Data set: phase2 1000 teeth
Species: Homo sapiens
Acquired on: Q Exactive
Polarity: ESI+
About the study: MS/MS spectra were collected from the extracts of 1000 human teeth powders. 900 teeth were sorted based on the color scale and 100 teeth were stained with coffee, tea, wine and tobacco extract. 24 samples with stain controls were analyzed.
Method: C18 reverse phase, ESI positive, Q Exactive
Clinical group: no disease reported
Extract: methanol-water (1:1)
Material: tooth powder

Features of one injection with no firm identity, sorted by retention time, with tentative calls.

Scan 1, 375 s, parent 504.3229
263.0461/20.6 (C13H12O4P+)
319.1087/42.2 (C17H20O4P+)
375.1715/100.0 (C21H28O4P+)
431.2338/45.8 (C25H36O4P+)
487.2962/29.7 (C29H44O4P+)
Tentatively CC(C)(C)c1cc2c(c(C(C)(C)C)c1)OP(=O)(O)Oc1c(cc(C(C)(C)C)cc1C(C)(C)C)C2 (C29H43O4P, [M+NH4]+).
Ranked candidates for C29H43O4P [M+NH4]+: CC(C)(C)c1cc2c(c(C(C)(C)C)c1)OP(=O)(O)Oc1c(cc(C(C)(C)C)cc1C(C)(C)C)C2, p=0.63 | other, p=0.37

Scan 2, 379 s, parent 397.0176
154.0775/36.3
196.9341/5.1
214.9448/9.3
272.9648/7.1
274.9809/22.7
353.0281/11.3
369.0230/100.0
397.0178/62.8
Formula candidates: C19H14BrN2O3+ 0.32. Neutral losses: CO to 369.0230, CO2 to 353.0281.

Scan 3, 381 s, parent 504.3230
263.0462/18.5 (C13H12O4P+)
319.1088/41.5 (C17H20O4P+)
375.1717/100.0 (C21H28O4P+)
431.2340/42.9 (C25H36O4P+)
487.2965/26.8 (C29H44O4P+)
Tentatively CC(C)(C)c1cc2c(c(C(C)(C)C)c1)OP(=O)(O)Oc1c(cc(C(C)(C)C)cc1C(C)(C)C)C2 (C29H43O4P, [M+NH4]+).
Ranked candidates for C29H43O4P [M+NH4]+: CC(C)(C)c1cc2c(c(C(C)(C)C)c1)OP(=O)(O)Oc1c(cc(C(C)(C)C)cc1C(C)(C)C)C2, p=0.63 | other, p=0.37

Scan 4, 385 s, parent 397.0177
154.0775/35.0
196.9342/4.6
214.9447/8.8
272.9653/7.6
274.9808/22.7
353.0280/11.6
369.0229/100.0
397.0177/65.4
Formula candidates: C19H14BrN2O3+ 0.22. Neutral losses: CO to 369.0229, CO2 to 353.0280.

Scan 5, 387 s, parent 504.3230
263.0460/20.5 (C13H12O4P+)
319.1086/44.2 (C17H20O4P+)
375.1714/100.0 (C21H28O4P+)
431.2337/45.6 (C25H36O4P+)
487.2962/30.0 (C29H44O4P+)
504.3190/10.2 (C29H47NO4P+ (precursor))
Tentatively CC(C)(C)c1cc2c(c(C(C)(C)C)c1)OP(=O)(O)Oc1c(cc(C(C)(C)C)cc1C(C)(C)C)C2 (C29H43O4P, [M+NH4]+).
Ranked candidates for C29H43O4P [M+NH4]+: CC(C)(C)c1cc2c(c(C(C)(C)C)c1)OP(=O)(O)Oc1c(cc(C(C)(C)C)cc1C(C)(C)C)C2, p=0.63 | other, p=0.37

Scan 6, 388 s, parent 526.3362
89.0597/11.2
99.0439/4.1 (C5H7O2+)
113.0595/100.0 (C6H9O2+)
133.0857/6.3
189.1270/6.9 (C13H17O+)
207.1373/6.1 (C13H19O2+)
223.1691/21.8 (C14H23O2+)
C28H48NO8+; most likely C28H44O8 as [M+NH4]+. No structure assigned.

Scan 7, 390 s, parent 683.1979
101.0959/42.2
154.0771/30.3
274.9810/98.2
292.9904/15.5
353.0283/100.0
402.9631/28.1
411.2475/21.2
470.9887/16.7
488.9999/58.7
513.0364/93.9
Fragments with one fitting formula: 101.0959 C6H13O+.

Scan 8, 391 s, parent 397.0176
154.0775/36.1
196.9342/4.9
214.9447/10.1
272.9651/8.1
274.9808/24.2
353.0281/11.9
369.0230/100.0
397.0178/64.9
Formula candidates: C19H14BrN2O3+ 0.32. Neutral losses: CO to 369.0230, CO2 to 353.0281.

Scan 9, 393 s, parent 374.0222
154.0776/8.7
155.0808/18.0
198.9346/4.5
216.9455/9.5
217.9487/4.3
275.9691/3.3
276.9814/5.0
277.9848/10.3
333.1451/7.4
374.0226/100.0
Likely inorganic or metal-containing ion.

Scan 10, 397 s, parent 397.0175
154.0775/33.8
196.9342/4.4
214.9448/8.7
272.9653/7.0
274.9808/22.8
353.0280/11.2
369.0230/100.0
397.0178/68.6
Formula candidates: C19H14BrN2O3+ 0.32. Neutral losses: CO to 369.0230, CO2 to 353.0280.

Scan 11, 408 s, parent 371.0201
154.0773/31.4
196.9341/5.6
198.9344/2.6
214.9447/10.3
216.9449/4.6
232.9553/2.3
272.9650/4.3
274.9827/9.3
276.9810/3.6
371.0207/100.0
Likely inorganic or metal-containing ion.

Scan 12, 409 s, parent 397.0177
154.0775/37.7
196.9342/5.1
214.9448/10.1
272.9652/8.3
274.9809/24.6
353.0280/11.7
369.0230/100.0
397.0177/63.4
Formula candidates: C19H14BrN2O3+ 0.32. Neutral losses: CO to 369.0230, CO2 to 353.0280.

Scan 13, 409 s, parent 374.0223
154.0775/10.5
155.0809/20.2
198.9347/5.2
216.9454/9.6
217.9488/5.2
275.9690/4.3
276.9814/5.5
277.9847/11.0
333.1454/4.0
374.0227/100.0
Likely inorganic or metal-containing ion.

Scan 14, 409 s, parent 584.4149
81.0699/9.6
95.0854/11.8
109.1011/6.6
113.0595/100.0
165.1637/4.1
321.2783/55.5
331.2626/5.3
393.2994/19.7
Formula candidates: C32H58NO8+ 0.79. Top candidate: [M+NH4]+ of C32H54O8. Under C32H58NO8+: main product ions: 393.2994 C24H41O4+, 331.2626 C22H35O2+, 321.2783 C21H37O2+, 165.1637 C12H21+, 113.0595 C6H9O2+, 109.1011 C8H13+, 95.0854 C7H11+, 81.0699 C6H9+.

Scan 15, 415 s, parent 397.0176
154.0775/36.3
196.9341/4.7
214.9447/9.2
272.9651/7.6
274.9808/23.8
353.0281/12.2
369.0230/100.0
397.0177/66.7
Formula candidates: C19H14BrN2O3+ 0.33. Neutral losses: CO to 369.0230, CO2 to 353.0281.

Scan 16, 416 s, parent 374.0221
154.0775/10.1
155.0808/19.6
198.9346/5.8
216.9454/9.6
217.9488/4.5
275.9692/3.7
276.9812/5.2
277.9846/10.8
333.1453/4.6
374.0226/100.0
Likely inorganic or metal-containing ion.

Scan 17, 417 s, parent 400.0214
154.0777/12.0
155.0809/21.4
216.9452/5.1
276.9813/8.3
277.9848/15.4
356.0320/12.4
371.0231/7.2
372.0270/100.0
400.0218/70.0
Neutral losses: CO to 372.0270, CO2 to 356.0320.

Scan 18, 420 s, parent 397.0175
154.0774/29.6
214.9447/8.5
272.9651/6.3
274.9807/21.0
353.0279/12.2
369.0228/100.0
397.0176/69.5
Formula candidates: C19H14BrN2O3+ 0.33. Neutral losses: CO to 369.0228, CO2 to 353.0279.

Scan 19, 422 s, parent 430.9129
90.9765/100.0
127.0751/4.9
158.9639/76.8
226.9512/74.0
Reads as salt cluster ion (C6H6O12Na7+).

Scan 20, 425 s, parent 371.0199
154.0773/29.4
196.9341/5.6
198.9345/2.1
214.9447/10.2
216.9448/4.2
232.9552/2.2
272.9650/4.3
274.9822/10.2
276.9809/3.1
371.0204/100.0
Likely inorganic or metal-containing ion.

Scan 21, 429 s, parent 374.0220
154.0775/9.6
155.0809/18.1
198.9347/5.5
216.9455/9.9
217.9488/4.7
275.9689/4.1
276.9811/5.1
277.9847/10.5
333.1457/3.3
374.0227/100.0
Likely inorganic or metal-containing ion.

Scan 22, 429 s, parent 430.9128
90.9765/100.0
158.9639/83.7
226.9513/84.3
Reads as salt cluster ion (C6H6O12Na7+).

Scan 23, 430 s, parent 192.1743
86.0963/5.8 (C5H12N+)
91.0541/70.6 (C7H7+)
100.1119/34.1 (C6H14N+)
192.1744/100.0 (C13H22N+ (precursor))
[M]+ of C13H22N; a weak lead is Benzyl-triethylammonium, CC[N+](CC)(CC)Cc1ccccc1 or something close to it.
Ranked candidates for C13H22N [M]+: Benzyl-triethylammonium, CC[N+](CC)(CC)Cc1ccccc1, p=0.37 | other, p=0.63

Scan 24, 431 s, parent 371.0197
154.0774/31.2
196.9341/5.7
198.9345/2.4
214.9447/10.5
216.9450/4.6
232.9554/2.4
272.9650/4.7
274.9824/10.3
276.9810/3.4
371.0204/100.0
Likely inorganic or metal-containing ion.

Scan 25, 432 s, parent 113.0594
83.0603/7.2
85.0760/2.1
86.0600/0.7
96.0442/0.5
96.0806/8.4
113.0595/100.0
C6H9O2+; most likely C6H8O2 as [M+H]+. No structure assigned.

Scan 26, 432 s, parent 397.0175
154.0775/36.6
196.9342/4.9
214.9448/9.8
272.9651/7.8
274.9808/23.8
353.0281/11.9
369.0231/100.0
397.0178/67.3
Formula candidates: C19H14BrN2O3+ 0.32. Neutral losses: CO to 369.0231, CO2 to 353.0281.

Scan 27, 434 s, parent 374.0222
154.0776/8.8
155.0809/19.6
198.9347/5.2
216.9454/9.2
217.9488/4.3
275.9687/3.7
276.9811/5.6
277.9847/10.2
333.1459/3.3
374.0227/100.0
Likely inorganic or metal-containing ion.

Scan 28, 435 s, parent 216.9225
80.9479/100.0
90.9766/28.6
Reads as salt cluster ion (C2H2O4ClNa4+).

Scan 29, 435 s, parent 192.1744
86.0964/6.1 (C5H12N+)
91.0541/73.5 (C7H7+)
100.1119/34.9 (C6H14N+)
192.1744/100.0 (C13H22N+ (precursor))
[M]+ of C13H22N; a weak lead is Benzyl-triethylammonium, CC[N+](CC)(CC)Cc1ccccc1 or something close to it.
Ranked candidates for C13H22N [M]+: Benzyl-triethylammonium, CC[N+](CC)(CC)Cc1ccccc1, p=0.37 | other, p=0.63

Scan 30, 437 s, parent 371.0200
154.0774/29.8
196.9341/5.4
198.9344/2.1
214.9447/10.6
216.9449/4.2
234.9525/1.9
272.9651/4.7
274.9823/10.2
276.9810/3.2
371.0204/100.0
Likely inorganic or metal-containing ion.

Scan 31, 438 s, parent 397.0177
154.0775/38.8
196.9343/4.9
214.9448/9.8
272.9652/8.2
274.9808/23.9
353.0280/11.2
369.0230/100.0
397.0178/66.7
Formula candidates: C19H14BrN2O3+ 0.32. Neutral losses: CO to 369.0230, CO2 to 353.0280.

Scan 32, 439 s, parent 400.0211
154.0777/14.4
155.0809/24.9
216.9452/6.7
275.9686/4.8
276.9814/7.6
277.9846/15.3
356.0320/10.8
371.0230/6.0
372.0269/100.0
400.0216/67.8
Neutral losses: CO to 372.0269, CO2 to 356.0320.

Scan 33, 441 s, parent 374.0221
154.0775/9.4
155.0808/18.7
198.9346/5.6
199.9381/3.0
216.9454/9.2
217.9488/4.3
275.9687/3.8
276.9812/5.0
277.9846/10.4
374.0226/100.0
Likely inorganic or metal-containing ion.

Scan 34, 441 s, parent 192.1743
86.0964/6.1 (C5H12N+)
91.0541/71.9 (C7H7+)
100.1119/35.5 (C6H14N+)
192.1745/100.0 (C13H22N+ (precursor))
[M]+ of C13H22N; a weak lead is Benzyl-triethylammonium, CC[N+](CC)(CC)Cc1ccccc1 or something close to it.
Ranked candidates for C13H22N [M]+: Benzyl-triethylammonium, CC[N+](CC)(CC)Cc1ccccc1, p=0.37 | other, p=0.63
